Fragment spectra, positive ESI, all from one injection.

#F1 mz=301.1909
[274.186,46]|[257.159,25] [C11H21N4O3+ (loss of C2H4O)]|[213.160,16] [C11H21N2O2+ (loss of C2H4N2O2)]|[188.112,21]|[187.107,99] [C8H15N2O3+]|[186.169,15]|[185.164,41] [C10H21N2O+]|[175.118,100] [C6H15N4O2+]|
[169.098,14] [C8H13N2O2+]|[158.092,19] [C6H12N3O2+]|[152.072,17] [C8H10NO2+]|[143.118,60] [C7H15N2O+]|[142.088,51]|[141.101,14] [C7H13N2O+]|[127.086,30] [C6H11N2O+]|[116.070,25] [C5H10NO2+]|
[86.096,42] [C5H12N+]|[72.080,78] [C4H10N+]
What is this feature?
Tentative composition C13H25N4O4+. Retention time: 2.5 min.

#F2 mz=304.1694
[188.070,59] [C11H10NO2+]|[170.060,41] [C11H8NO+]|[160.091,10]|[159.092,91] [C10H11N2+]|[146.061,48] [C9H8NO+]|[145.081,11]|[144.080,54] [C10H10N+]|[142.064,28] [C10H8N+]|
[133.084,15]|[132.080,100] [C9H10N+]|[131.073,11]|[130.066,52] [C9H8N+]|[118.063,15] [C8H8N+]|[115.054,15] [C9H7+]|[98.059,11] [C5H8NO+]|[86.096,17] [C5H12N+]|
[84.080,15] [C5H10N+]|[72.080,21] [C4H10N+]
Identity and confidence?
Tentatively tryptophylvaline, CC(C)C(NC(=O)C(N)Cc1c[nH]c2ccccc12)C(=O)O or a related isomer (C16H21N3O3, [M+H]+). Class: Carboxylic acids and derivatives. Retention time: 2.6 min.
Candidates for C16H21N3O3 [M+H]+, with the chance of each: tryptophylvaline, CC(C)C(NC(=O)C(N)Cc1c[nH]c2ccccc12)C(=O)O 0.70; something else 0.30

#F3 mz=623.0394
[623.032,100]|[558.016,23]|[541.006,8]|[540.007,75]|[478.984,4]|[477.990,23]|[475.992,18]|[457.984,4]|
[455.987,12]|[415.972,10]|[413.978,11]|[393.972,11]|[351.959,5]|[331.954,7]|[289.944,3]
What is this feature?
Likely inorganic or metal-containing ion. This scan alone may not settle the call. Retention time: 2.7 min.

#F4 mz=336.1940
[203.082,4]|[191.116,15] [C11H15N2O+]|[172.032,5]|[171.007,4]|[136.075,6] [C8H10NO+]|[130.064,9] [C9H8N+]|[129.102,4] [C6H13N2O+]|[121.085,9]|
[120.080,100] [C8H10N+]|[110.070,10] [C5H8N3+]|[103.055,5] [C8H7+]|[102.053,7] [C4H8NO2+]|[99.053,5]|[91.052,4] [C7H7+]|[86.099,5]|[84.079,14] [C5H10N+]
Annotation?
Tentatively Phe-Ile-Gly, CCC(C)C(NC(=O)C(N)Cc1ccccc1)C(=O)NCC(=O)O or a related isomer (C17H25N3O4, [M+H]+). Retention time: 2.8 min.
Candidates for C17H25N3O4 [M+H]+, with the chance of each: Phe-Leu-Gly, CC(C)CC(NC(=O)C(N)Cc1ccccc1)C(=O)NCC(=O)O 0.11; Phe-Ile-Gly, CCC(C)C(NC(=O)C(N)Cc1ccccc1)C(=O)NCC(=O)O 0.10; something else 0.79

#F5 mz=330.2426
[231.171,5] [C11H23N2O3+ (loss of C5H9NO)]|[209.030,6]|[195.098,5]|[185.163,18] [C10H21N2O+]|[159.079,5] [C11H11O+]|[142.064,7] [C10H8N+]|[130.086,5] [C6H12NO2+]|[120.083,12]|
[117.073,6]|[110.066,8]|[91.053,9] [C7H7+]|[87.101,9]|[86.096,100] [C5H12N+]|[84.080,22] [C5H10N+]|[84.045,19] [C4H6NO+]|[72.081,61] [C4H10N+]|
[71.065,5]|[70.064,21] [C4H8N+]
Identity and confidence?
Likely formula C16H31N3O4 ([M+H]+, ion C16H32N3O4+). Retention time: 2.8 min.
Candidates for C16H31N3O4 [M+H]+, with the chance of each: Leu-Val-Val, CC(C)CC(N)C(=O)NC(C(=O)NC(C(=O)O)C(C)C)C(C)C 0.11; Ile-Val-Val, CCC(C)C(N)C(=O)NC(C(=O)NC(C(=O)O)C(C)C)C(C)C 0.05; Val-Ile-Val, CCC(C)C(NC(=O)C(N)C(C)C)C(=O)NC(C(=O)O)C(C)C 0.05; Val-Leu-Val, CC(C)CC(NC(=O)C(N)C(C)C)C(=O)NC(C(=O)O)C(C)C 0.03; something else 0.76

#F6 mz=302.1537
[285.128,5]|[170.059,24] [C11H8NO+]|[160.094,14]|[159.091,100] [C10H11N2+]|[144.080,9] [C10H10N+]|[142.065,25] [C10H8N+]|[133.084,12]|[132.080,93] [C9H10N+]|
[130.065,38] [C9H8N+]|[129.102,6] [C6H13N2O+]|[125.074,7]|[120.077,6] [C3H10N3O2+]|[116.071,15] [C5H10NO2+]|[115.054,8] [C9H7+]|[114.056,6]|[86.096,8] [C5H12N+]|
[84.079,8] [C5H10N+]|[70.064,16] [C4H8N+]
Identity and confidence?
Likely trp-pro, NC(Cc1c[nH]c2ccccc12)C(=O)N1CCCC1C(=O)O or a close isomer (C16H19N3O3, [M+H]+). Class: Carboxylic acids and derivatives. Retention time: 2.9 min.
Candidates for C16H19N3O3 [M+H]+, with the chance of each: trp-pro, NC(Cc1c[nH]c2ccccc12)C(=O)N1CCCC1C(=O)O 0.83; something else 0.17

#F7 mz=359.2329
[200.140,42]|[183.112,20] [C9H15N2O2+]|[156.101,8] [C8H14NO2+]|[155.118,59] [C8H15N2O+]|[141.103,57] [C7H13N2O+]|[138.091,8] [C8H12NO+]|[120.080,55] [C8H10N+]|[116.070,8] [C5H10NO2+]|
[113.107,10] [C6H13N2+]|[110.097,11] [C7H12N+]|[110.024,9] [C5H4NO2+]|[98.023,18] [C4H4NO2+]|[96.080,12] [C6H10N+]|[87.054,14] [C3H7N2O+]|[86.096,100] [C5H12N+]|[84.081,8] [C5H10N+]|
[72.082,12] [C4H10N+]|[70.065,19] [C4H8N+]
What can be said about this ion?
Tentatively Asn-Ile-Leu, CCC(C)C(NC(=O)C(N)CC(N)=O)C(=O)NC(CC(C)C)C(=O)O or a related isomer (C16H30N4O5, [M+H]+). Class: Polypeptides. Retention time: 3.0 min.

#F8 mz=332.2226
[202.052,6]|[175.134,5]|[173.127,84] [C8H17N2O2+]|[170.059,5] [C11H8NO+]|[160.079,7]|[132.102,6] [C6H14NO2+]|[129.102,9] [C6H13N2O+]|[128.107,6] [C7H14NO+]|
[120.081,23] [C8H10N+]|[110.977,5]|[110.072,10]|[103.056,8]|[91.056,5] [C7H7+]|[87.100,7]|[87.056,5] [C3H7N2O+]|[86.096,100] [C5H12N+]|
[84.080,15] [C5H10N+]|[70.065,8] [C4H8N+]
Best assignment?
Tentative composition C15H30N3O5+. This scan alone may not settle the call. Retention time: 3.0 min.
Candidates for C15H29N3O5 [M+H]+, with the chance of each: Ser-Ile-Ile, CCC(C)C(NC(=O)C(NC(=O)C(N)CO)C(C)CC)C(=O)O 0.07; Ser-Leu-Leu, CC(C)CC(NC(=O)C(CC(C)C)NC(=O)C(N)CO)C(=O)O 0.06; Leu-Ile-Ser, CCC(C)C(NC(=O)C(N)CC(C)C)C(=O)NC(CO)C(=O)O 0.04; Leu-Leu-Ser, CC(C)CC(N)C(=O)NC(CC(C)C)C(=O)NC(CO)C(=O)O 0.03; Ile-Ser-Ile, CCC(C)C(N)C(=O)NC(CO)C(=O)NC(C(=O)O)C(C)CC 0.03; something else 0.77

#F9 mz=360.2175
[201.123,52] [C9H17N2O3+]|[200.141,22] [C14H18N+]|[183.112,31] [C9H15N2O2+]|[172.116,10]|[156.101,29] [C8H14NO2+]|[155.118,37] [C8H15N2O+]|[141.099,34]|[138.090,12] [C8H12NO+]|
[132.103,9] [C6H14NO2+]|[120.080,100] [C8H10N+]|[116.070,24] [C5H10NO2+]|[113.106,18] [C6H13N2+]|[110.024,10] [C5H4NO2+]|[104.053,10]|[88.038,13] [C3H6NO2+]|[86.095,74] [C5H12N+]|
[72.080,10] [C4H10N+]|[70.066,19] [C4H8N+]
What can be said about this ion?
Likely formula C16H29N3O6 ([M+H]+, ion C16H30N3O6+). This scan alone may not settle the call. Retention time: 3.1 min.
Candidates for C16H29N3O6 [M+H]+, with the chance of each: Asp-Ile-Ile, CCC(C)C(NC(=O)C(NC(=O)C(N)CC(=O)O)C(C)CC)C(=O)O 0.09; Asp-Leu-Ile, CCC(C)C(NC(=O)C(CC(C)C)NC(=O)C(N)CC(=O)O)C(=O)O 0.06; Asp-Leu-Leu, CC(C)CC(NC(=O)C(CC(C)C)NC(=O)C(N)CC(=O)O)C(=O)O 0.06; Asp-Ile-Leu, CCC(C)C(NC(=O)C(N)CC(=O)O)C(=O)NC(CC(C)C)C(=O)O 0.06; something else 0.73

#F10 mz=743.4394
[529.300,13]|[418.219,6]|[417.218,31]|[416.213,100]|[398.202,20]|[310.209,6]|[270.143,19]|[248.124,19]|
[197.127,6] [C10H17N2O2+]
Annotation?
Tentative composition C33H59N8O11+. This scan alone may not settle the call. Retention time: 3.1 min.

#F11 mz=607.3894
[593.386,5]|[592.386,11]|[492.311,6] [C25H42N5O5+]|[396.271,8]|[395.265,30]|[367.272,14]|[312.193,5]|[297.200,14]|
[296.197,79]|[214.126,12]|[213.122,100] [C10H17N2O3+]|[197.128,56] [C10H17N2O2+]|[169.132,18] [C9H17N2O+]|[70.064,6] [C4H8N+]
Best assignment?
Tentatively CC(C)C(NC(=O)C1CCCN1)C(=O)NC(C(=O)NC(C(=O)N1CCCC1C(=O)N1CCCC1C(=O)O)C(C)C)C(C)C or a related isomer (C30H50N6O7, [M+H]+). Class: Polypeptides. Retention time: 3.1 min.
Candidates for C30H50N6O7 [M+H]+, with the chance of each: CC(C)C(NC(=O)C1CCCN1)C(=O)NC(C(=O)NC(C(=O)N1CCCC1C(=O)N1CCCC1C(=O)O)C(C)C)C(C)C 0.63; CC(C)C(N)C(=O)N1CCCC1C(=O)NC(C(=O)NC(C(=O)N1CCCC1C(=O)N1CCCC1C(=O)O)C(C)C)C(C)C (in silico) 0.04; something else 0.33

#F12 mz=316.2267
[189.074,10]|[188.071,24]|[171.062,10]|[170.059,23] [C11H8NO+]|[159.091,75] [C10H11N2+]|[157.133,17] [C8H17N2O+]|[146.059,36] [C9H8NO+]|[145.082,12]|
[144.080,61] [C10H10N+]|[142.065,16] [C10H8N+]|[132.081,100] [C9H10N+]|[130.064,37] [C9H8N+]|[129.101,12] [C6H13N2O+]|[120.079,12] [C8H10N+]|[117.062,11]|[115.053,11] [C9H7+]|
[110.070,10] [C5H8N3+]|[86.096,83] [C5H12N+]
Annotation?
Tentative composition C15H30N3O4+. Retention time: 3.1 min.

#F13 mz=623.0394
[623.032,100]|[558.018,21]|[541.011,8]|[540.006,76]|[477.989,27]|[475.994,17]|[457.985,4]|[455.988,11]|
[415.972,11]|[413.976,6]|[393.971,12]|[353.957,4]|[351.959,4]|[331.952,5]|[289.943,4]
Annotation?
Likely inorganic or metal-containing ion. This scan alone may not settle the call. Retention time: 3.2 min.

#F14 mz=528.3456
[316.186,11] [C14H26N3O5+]|[229.153,4] [C11H21N2O3+]|[229.117,7] [C10H17N2O4+]|[217.116,6]|[214.164,5]|[213.159,47] [C11H21N2O2+]|[204.105,10]|[203.103,100] [C8H15N2O4+]|
[201.123,7] [C9H17N2O3+]|[200.139,5] [C9H18N3O2+]|[186.164,10]|[185.163,48] [C10H21N2O+]|[183.148,5] [C10H19N2O+]|[136.076,6] [C8H10NO+]|[120.081,10] [C8H10N+]|[86.096,20] [C5H12N+]|
[72.081,6] [C4H10N+]|[70.065,6] [C4H8N+]
Best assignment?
Tentative composition C25H46N5O7+. Retention time: 3.2 min.
Candidates for C25H45N5O7 [M+H]+, with the chance of each: CC(C)CC(NC(=O)C(N)C(C)C)C(=O)NC(CC(C)C)C(=O)N1CCCC1C(=O)NC(CO)C(=O)O 0.11; something else 0.89

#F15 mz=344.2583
[254.065,6]|[245.186,6] [C12H25N2O3+ (loss of C5H9NO)]|[239.099,7]|[231.168,8] [C11H23N2O3+]|[229.151,7] [C11H21N2O3+]|[209.095,6]|[185.164,32] [C10H21N2O+]|[170.058,7] [C11H8NO+]|
[160.029,7]|[136.076,9] [C8H10NO+]|[132.101,6] [C6H14NO2+]|[129.103,14] [C6H13N2O+]|[120.080,16] [C8H10N+]|[110.070,14] [C5H8N3+]|[100.076,8] [C5H10NO+]|[86.096,100] [C5H12N+]|
[72.081,51] [C4H10N+]|[70.065,18] [C4H8N+]
Annotation?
Tentative composition C17H34N3O4+. This scan alone may not settle the call. Retention time: 3.2 min.
Candidates for C17H33N3O4 [M+H]+, with the chance of each: Leu-Val-Ile, CCC(C)C(NC(=O)C(NC(=O)C(N)CC(C)C)C(C)C)C(=O)O 0.07; Leu-Ile-Val, CCC(C)C(NC(=O)C(N)CC(C)C)C(=O)NC(C(=O)O)C(C)C 0.04; Leu-Val-Leu, CC(C)CC(N)C(=O)NC(C(=O)NC(CC(C)C)C(=O)O)C(C)C 0.04; something else 0.85

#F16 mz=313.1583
[211.026,6]|[187.028,4]|[151.007,7]|[132.996,11]|[121.084,7]|[120.080,100] [C8H10N+]|[103.053,15] [C8H7+]|[91.054,5] [C7H7+]
Annotation?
Likely Phe-Phe, NC(Cc1ccccc1)C(=O)NC(Cc1ccccc1)C(=O)O or a close isomer (C18H20N2O3, [M+H]+). Class: Carboxylic acids and derivatives. Retention time: 3.2 min.
Candidates for C18H20N2O3 [M+H]+, with the chance of each: Phe-Phe, NC(Cc1ccccc1)C(=O)NC(Cc1ccccc1)C(=O)O 0.83; something else 0.17

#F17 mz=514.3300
[310.211,6]|[300.192,8] [C14H26N3O4+]|[215.139,7]|[197.129,19] [C10H17N2O2+]|[188.111,9]|[187.143,11] [C9H19N2O2+]|[187.108,100] [C8H15N2O3+]|[86.095,19] [C5H12N+]|
[70.065,6] [C4H8N+]
Annotation?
Tentative composition C24H44N5O7+. Retention time: 3.3 min.

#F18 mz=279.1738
[132.101,5] [C6H14NO2+]|[121.082,7]|[120.081,100] [C8H10N+]|[103.053,28] [C8H7+]|[86.095,5] [C5H12N+]|[84.081,11] [C5H10N+]|[72.082,9] [C4H10N+]
What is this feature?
Tentatively 2-[[(2S)-2-amino-3-phenylpropanoyl]amino]hexanoic acid, CCCCC(NC(=O)C(N)Cc1ccccc1)C(=O)O or a related isomer (C15H22N2O3, [M+H]+). Class: Carboxylic acids and derivatives. Retention time: 3.3 min.

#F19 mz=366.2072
[364.201,6]|[355.161,6]|[351.161,5]|[213.091,93]|[207.111,40] [C11H15N2O2+]|[181.063,21] [C13H9O+]|[170.070,6] [C10H8N3+]|[162.090,14] [C10H12NO+]|
[153.071,21]|[144.082,19]|[142.085,6] [C7H12NO2+]|[134.095,6] [C9H12N+]|[130.067,9]|[121.083,15]|[120.080,100] [C8H10N+]|[84.080,14] [C5H10N+]|
[72.080,9] [C4H10N+]|[70.065,10] [C4H8N+]
Which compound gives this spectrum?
Likely formula C18H27N3O5 ([M+H]+, ion C18H28N3O5+). Class: Polypeptides. This scan alone may not settle the call. Retention time: 3.3 min.
Candidates for C18H27N3O5 [M+H]+, with the chance of each: Ser-Phe-Leu, CC(C)CC(NC(=O)C(Cc1ccccc1)NC(=O)C(N)CO)C(=O)O 0.18; Ser-Phe-Ile, CCC(C)C(NC(=O)C(Cc1ccccc1)NC(=O)C(N)CO)C(=O)O 0.12; something else 0.70

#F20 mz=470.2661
[339.167,17]|[243.134,49]|[242.150,62] [C11H20N3O3+]|[228.132,8] [C10H18N3O3+]|[225.121,10] [C11H17N2O3+]|[211.107,36] [C10H15N2O3+]|[197.128,55] [C10H17N2O2+]|[184.118,21]|
[183.113,100] [C9H15N2O2+]|[169.017,11]|[132.101,47] [C6H14NO2+]|[129.103,8] [C6H13N2O+]|[120.081,27] [C8H10N+]|[101.071,57] [C4H9N2O+]|[86.096,21] [C5H12N+]|[84.043,21] [C4H6NO+]|
[72.081,16] [C4H10N+]|[70.064,14] [C4H8N+]
Which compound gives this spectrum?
Likely formula C21H35N5O7 ([M+H]+, ion C21H36N5O7+). Retention time: 3.3 min.
Candidates for C21H35N5O7 [M+H]+, with the chance of each: CC(C)CC(NC(=O)C(CCC(N)=O)NC(=O)C(NC(=O)C1CCC(=O)N1)C(C)C)C(=O)O (in silico) 0.08; CCC(C)C(NC(=O)C(CCC(N)=O)NC(=O)C(NC(=O)C1CCC(=O)N1)C(C)C)C(=O)O (in silico) 0.07; something else 0.85

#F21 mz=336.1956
[307.680,5]|[306.129,5]|[209.030,4]|[202.124,4] [C13H16NO+]|[189.071,6]|[177.102,6] [C10H13N2O+]|[166.086,11] [C9H12NO2+]|[143.118,45] [C7H15N2O+]|
[142.066,4] [C10H8N+]|[129.064,5] [C5H9N2O2+]|[124.076,5] [C7H10NO+]|[122.067,6]|[121.084,9]|[120.081,100] [C8H10N+]|[110.059,5] [C6H8NO+]|[103.055,7] [C8H7+]|
[86.096,52] [C5H12N+]|[84.080,5] [C5H10N+]
Identity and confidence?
Tentatively Gly-Leu-Phe, CC(C)CC(NC(=O)CN)C(=O)NC(Cc1ccccc1)C(=O)O or a related isomer (C17H25N3O4, [M+H]+). Retention time: 3.3 min.
Candidates for C17H25N3O4 [M+H]+, with the chance of each: Gly-Ile-Phe, CCC(C)C(NC(=O)CN)C(=O)NC(Cc1ccccc1)C(=O)O 0.22; Gly-Leu-Phe, CC(C)CC(NC(=O)CN)C(=O)NC(Cc1ccccc1)C(=O)O 0.19; something else 0.59

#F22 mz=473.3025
[243.135,32]|[231.169,11] [C11H23N2O3+]|[229.117,6] [C10H17N2O4+]|[216.141,15]|[215.138,100] [C10H19N2O3+]|[211.105,6]|[201.124,24] [C9H17N2O3+]|[197.128,28] [C10H17N2O2+]|
[185.165,11] [C10H21N2O+]|[183.112,9] [C9H15N2O2+]|[170.118,5] [C9H16NO2+]|[132.103,6] [C6H14NO2+]|[129.064,6] [C5H9N2O2+]|[120.080,7] [C8H10N+]|[102.054,16] [C4H8NO2+]|[86.097,41] [C5H12N+]|
[84.044,8] [C4H6NO+]|[72.081,39] [C4H10N+]
Annotation?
Likely formula C22H40N4O7 ([M+H]+, ion C22H41N4O7+). This scan alone may not settle the call. Retention time: 3.4 min.

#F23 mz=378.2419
[236.100,4] [C11H14N3O3+]|[233.168,4]|[188.074,5]|[176.103,4] [C6H14N3O3+]|[176.085,5]|[174.054,4] [C10H8NO2+]|[172.114,6]|[169.133,8] [C9H17N2O+]|
[148.079,5]|[121.083,11]|[120.080,100] [C8H10N+]|[104.053,8]|[86.096,32] [C5H12N+]|[70.062,11]
Best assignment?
Tentatively Phe-Leu-Val, CC(C)CC(NC(=O)C(N)Cc1ccccc1)C(=O)NC(C(=O)O)C(C)C or a related isomer (C20H31N3O4, [M+H]+). Retention time: 3.4 min.

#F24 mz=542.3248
[230.158,14]|[229.155,100] [C11H21N2O3+]|[201.087,26] [C8H13N2O4+]|[183.148,4] [C10H19N2O+]|[183.076,8] [C8H11N2O3+]|[173.092,20] [C7H13N2O3+]|[155.080,5] [C7H11N2O2+]|[86.096,11] [C5H12N+]|
[70.065,20] [C4H8N+]
What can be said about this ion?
Likely formula C25H43N5O8 ([M+H]+, ion C25H44N5O8+). This scan alone may not settle the call. Retention time: 3.4 min.

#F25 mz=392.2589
[279.168,7] [C15H23N2O3+]|[231.108,5]|[224.040,4]|[199.179,12] [C11H23N2O+]|[169.036,5]|[121.085,11]|[120.081,64] [C8H10N+]|[87.100,7]|
[86.096,100] [C5H12N+]
Annotation?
Tentative composition C21H34N3O4+. This scan alone may not settle the call. Retention time: 3.7 min.

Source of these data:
Sample origin: Homo sapiens
MS platform: maXis
Preparation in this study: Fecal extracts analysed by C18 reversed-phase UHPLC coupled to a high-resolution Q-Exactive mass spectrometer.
Material: feces
Clinical group: Crohn's disease
Study: IBD Severity Part 2 Human Samples
